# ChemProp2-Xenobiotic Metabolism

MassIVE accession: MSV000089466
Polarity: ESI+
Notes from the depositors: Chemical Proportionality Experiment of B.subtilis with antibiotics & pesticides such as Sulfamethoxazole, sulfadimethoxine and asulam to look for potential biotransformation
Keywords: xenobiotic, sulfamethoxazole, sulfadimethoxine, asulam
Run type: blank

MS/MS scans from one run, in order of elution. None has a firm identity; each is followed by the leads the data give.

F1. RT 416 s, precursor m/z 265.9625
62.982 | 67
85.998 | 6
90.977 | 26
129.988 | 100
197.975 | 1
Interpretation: Reads as inorganic or metal-containing ion. (p = 0.80)

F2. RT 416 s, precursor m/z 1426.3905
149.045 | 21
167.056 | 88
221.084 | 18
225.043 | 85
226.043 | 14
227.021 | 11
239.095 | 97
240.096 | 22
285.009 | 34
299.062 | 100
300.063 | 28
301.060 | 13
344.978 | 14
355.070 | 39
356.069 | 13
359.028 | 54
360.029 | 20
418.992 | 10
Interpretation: Reads as siloxane background ion. (p = 0.95)

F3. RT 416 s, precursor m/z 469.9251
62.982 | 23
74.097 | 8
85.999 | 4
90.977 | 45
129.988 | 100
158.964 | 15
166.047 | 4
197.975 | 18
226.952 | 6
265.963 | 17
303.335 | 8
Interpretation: Reads as inorganic or metal-containing ion. (p = 0.80)

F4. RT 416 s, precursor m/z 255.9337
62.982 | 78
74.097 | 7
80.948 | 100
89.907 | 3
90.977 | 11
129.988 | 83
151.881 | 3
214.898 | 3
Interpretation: Reads as inorganic or metal-containing ion. (p = 0.80)

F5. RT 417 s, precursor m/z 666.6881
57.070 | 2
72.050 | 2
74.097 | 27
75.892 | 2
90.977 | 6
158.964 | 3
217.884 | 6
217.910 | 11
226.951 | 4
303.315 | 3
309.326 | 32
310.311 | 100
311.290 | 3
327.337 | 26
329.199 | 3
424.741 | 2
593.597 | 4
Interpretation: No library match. Candidate ion formulas, none certain: C42H88N3O2+, score 0.36. Small ions: 74.097 C4H12N+.

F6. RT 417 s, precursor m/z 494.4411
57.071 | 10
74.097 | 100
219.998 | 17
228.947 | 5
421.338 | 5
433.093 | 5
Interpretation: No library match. No formula scored well. Small ions: 74.097 C4H12N+, 57.071 C4H9+.

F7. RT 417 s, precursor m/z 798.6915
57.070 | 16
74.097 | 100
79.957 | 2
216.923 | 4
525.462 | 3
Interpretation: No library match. No formula scored well. Small ions: 74.097 C4H12N+, 57.070 C4H9+.

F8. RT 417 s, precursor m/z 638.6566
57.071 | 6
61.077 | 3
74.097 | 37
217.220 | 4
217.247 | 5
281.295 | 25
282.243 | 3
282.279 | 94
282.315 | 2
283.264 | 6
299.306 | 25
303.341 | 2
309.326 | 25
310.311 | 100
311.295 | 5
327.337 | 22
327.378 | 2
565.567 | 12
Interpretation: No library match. Candidate ion formulas, none certain: C40H84N3O2+, score 0.21. Small ions: 74.097 C4H12N+, 57.071 C4H9+.
